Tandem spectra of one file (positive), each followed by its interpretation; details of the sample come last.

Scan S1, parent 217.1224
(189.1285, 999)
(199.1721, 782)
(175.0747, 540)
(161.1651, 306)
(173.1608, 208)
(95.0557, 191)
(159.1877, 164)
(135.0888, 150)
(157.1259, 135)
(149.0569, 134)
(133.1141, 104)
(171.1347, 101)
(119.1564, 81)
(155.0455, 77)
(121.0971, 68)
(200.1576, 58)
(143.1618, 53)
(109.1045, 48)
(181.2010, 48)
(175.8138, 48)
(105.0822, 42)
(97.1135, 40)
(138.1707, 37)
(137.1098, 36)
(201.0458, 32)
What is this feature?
No annotation. RT = 7.3 min

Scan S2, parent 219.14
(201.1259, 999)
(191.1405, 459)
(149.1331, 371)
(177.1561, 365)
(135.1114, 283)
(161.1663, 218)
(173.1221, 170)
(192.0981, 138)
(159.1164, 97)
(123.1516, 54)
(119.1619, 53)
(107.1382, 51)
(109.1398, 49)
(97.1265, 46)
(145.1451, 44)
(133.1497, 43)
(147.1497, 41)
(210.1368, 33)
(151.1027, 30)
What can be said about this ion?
Small ions: 149.1331 C11H17+. RT = 7.2 min

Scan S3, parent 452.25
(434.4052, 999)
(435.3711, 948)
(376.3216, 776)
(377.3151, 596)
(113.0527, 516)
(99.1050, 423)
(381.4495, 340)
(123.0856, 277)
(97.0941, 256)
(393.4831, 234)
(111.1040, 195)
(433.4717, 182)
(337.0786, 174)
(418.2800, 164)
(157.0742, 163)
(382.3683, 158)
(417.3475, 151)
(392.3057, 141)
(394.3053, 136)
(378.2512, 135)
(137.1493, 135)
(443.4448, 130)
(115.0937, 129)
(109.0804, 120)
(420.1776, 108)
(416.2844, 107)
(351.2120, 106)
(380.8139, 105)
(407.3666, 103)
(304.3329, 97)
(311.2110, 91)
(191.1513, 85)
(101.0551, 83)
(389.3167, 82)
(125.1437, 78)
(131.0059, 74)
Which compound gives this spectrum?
No annotation. RT = 7.6 min

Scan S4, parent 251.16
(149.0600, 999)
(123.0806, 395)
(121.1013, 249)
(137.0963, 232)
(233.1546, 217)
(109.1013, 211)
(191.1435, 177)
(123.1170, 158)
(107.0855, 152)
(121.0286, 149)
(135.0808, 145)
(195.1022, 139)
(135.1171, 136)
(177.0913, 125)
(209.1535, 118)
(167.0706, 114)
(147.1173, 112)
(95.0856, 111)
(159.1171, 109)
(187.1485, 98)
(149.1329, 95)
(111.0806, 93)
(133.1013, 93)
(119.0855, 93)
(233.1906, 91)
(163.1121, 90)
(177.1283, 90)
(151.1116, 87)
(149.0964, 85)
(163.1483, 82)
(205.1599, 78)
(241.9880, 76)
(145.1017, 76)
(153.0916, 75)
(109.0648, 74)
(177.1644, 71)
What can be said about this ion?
Small ions: 149.1329 C11H17+, 147.1173 C11H15+, 145.1017 C11H13+, 123.1170 C9H15+, 109.1013 C8H13+, 95.0856 C7H11+. RT = 7.5 min

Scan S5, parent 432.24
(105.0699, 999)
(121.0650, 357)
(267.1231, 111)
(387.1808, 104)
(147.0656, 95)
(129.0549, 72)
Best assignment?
Small ions: 129.0549 C6H9O3+, 121.0650 C8H9O+, 105.0699 C8H9+. RT = 7.2 min

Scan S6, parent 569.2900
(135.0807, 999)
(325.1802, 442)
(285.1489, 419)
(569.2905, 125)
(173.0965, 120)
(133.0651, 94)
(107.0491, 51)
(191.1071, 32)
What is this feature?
Small ions: 135.0807 C9H11O+. RT = 7.4 min

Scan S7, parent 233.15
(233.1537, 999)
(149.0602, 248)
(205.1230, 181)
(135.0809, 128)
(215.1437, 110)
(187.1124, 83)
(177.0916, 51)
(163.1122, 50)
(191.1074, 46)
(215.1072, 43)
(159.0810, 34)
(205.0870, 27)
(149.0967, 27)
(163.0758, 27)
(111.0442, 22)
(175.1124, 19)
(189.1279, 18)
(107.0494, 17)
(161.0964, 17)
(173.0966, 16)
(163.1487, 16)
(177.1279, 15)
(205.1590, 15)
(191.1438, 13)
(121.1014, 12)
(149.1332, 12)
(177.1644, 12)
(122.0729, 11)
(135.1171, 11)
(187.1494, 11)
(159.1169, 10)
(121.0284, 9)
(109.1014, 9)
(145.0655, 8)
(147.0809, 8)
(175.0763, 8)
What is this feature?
Small ions: 163.1487 C12H19+. RT = 7.7 min

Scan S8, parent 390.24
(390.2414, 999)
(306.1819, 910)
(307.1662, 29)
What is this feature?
Not annotated. RT = 7.0 min

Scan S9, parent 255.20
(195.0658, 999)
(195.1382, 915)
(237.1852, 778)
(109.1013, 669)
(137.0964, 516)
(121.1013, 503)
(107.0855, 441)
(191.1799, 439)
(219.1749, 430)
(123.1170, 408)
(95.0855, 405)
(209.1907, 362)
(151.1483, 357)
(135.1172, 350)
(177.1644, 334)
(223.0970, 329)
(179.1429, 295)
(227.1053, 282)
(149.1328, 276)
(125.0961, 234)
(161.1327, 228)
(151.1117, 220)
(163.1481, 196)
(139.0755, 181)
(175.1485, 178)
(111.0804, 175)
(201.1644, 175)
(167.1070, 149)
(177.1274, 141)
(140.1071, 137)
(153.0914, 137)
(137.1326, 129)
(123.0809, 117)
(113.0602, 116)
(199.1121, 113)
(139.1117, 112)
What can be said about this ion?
Not annotated. RT = 7.1 min

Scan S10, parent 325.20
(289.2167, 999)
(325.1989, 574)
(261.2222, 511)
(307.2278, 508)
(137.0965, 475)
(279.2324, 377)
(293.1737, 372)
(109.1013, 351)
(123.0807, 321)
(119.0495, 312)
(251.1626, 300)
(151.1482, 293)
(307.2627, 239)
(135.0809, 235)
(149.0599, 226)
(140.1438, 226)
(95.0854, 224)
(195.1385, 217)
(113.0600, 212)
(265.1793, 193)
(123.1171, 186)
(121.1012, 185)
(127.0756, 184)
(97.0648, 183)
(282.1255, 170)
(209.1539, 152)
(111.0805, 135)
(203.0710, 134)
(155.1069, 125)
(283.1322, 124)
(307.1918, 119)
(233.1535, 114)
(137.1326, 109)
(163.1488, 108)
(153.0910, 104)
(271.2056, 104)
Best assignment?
Small ions: 163.1488 C12H19+, 151.1482 C11H19+, 140.1438 C9H18N+, 137.1326 C10H17+, 137.0965 C9H13O+, 135.0809 C9H11O+, 123.1171 C9H15+, 123.0807 C8H11O+, 121.1012 C9H13+, 113.0600 C6H9O2+, 109.1013 C8H13+, 95.0854 C7H11+. RT = 7.0 min

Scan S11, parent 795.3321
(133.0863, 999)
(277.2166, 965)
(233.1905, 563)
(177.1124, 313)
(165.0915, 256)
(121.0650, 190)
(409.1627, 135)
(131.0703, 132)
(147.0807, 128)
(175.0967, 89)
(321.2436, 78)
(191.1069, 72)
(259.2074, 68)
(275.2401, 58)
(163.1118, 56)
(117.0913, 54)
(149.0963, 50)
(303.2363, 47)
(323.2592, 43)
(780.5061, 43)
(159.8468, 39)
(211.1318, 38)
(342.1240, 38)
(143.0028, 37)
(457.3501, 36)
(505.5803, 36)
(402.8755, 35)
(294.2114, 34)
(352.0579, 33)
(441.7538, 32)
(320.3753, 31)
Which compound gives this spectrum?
Small ions: 133.0863 C6H13O3+, 117.0913 C6H13O2+. Commonly read as 133.0863 (polyethylene glycol unit), though other structures fit. RT = 7.6 min

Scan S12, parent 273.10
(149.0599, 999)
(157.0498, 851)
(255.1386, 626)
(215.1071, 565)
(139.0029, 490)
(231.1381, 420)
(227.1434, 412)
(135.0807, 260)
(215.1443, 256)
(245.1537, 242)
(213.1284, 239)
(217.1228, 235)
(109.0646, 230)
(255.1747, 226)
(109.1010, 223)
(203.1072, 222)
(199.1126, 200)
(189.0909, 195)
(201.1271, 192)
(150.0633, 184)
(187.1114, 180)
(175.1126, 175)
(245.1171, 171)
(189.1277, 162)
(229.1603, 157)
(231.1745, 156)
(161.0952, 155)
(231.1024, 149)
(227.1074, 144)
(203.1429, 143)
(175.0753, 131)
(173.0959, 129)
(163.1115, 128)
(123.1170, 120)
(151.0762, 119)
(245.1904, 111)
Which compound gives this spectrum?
Likely calcium adduct ion: CaC11H21O5+. RT = 7.3 min

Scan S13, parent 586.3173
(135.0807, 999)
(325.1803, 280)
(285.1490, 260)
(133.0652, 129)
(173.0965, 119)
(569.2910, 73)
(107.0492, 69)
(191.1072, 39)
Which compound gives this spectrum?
Small ions: 135.0807 C9H11O+. RT = 6.9 min

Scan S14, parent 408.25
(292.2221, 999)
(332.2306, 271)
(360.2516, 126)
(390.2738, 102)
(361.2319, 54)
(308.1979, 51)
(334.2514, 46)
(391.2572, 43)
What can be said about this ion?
Unassigned. RT = 6.9 min

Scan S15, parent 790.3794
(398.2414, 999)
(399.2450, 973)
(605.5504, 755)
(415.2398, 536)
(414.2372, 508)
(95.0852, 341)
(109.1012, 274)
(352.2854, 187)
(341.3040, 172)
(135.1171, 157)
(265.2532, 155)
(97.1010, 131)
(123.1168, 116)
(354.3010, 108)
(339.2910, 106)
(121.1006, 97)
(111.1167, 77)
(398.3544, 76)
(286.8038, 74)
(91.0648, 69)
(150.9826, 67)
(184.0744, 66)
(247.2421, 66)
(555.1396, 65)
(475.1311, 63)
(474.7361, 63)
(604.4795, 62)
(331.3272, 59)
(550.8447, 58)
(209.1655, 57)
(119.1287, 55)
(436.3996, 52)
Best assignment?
Small ions: 135.1171 C10H15+, 123.1168 C9H15+, 121.1006 C9H13+, 119.1287 C4H15N4+, 111.1167 C8H15+, 109.1012 C8H13+, 97.1010 C7H13+, 95.0852 C7H11+. RT = 7.1 min

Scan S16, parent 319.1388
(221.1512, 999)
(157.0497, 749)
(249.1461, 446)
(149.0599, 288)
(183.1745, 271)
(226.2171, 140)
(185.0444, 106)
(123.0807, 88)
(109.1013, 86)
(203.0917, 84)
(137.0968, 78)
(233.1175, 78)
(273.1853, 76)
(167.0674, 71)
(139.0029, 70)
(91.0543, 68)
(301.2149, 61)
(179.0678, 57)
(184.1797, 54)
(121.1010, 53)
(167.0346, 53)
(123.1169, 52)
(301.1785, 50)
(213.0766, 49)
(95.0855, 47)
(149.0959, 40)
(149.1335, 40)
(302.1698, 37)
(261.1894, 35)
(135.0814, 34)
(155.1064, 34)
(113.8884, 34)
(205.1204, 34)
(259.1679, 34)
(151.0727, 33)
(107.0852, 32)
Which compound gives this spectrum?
Small ions: 137.0968 C9H13O+, 123.1169 C9H15+, 123.0807 C8H11O+, 121.1010 C9H13+, 109.1013 C8H13+, 91.0543 C7H7+. RT = 7.3 min

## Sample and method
Sample origin: Homo sapiens
Mass spectrometer: LTQ Orbitrap Velos
Preparation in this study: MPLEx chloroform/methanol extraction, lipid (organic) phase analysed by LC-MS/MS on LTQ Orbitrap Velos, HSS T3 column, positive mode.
Time: 36 h
Method: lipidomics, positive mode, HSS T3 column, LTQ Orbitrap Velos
Treatment: mock infection
Material: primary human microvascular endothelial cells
Extract: MPLEx chloroform phase (lipids)
Study: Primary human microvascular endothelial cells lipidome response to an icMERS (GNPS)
